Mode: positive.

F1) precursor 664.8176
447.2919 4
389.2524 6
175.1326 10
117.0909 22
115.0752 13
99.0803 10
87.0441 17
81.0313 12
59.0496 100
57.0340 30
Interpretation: Small ions: 117.0909 C6H13O2+, 115.0752 C6H11O2+, 99.0803 C6H11O+, 87.0441 C4H7O2+, 59.0496 C3H7O+. Retention time: 11.1 min.

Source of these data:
Source given for the study: environmental samples
Mass spectrometer: Q Exactive
Sample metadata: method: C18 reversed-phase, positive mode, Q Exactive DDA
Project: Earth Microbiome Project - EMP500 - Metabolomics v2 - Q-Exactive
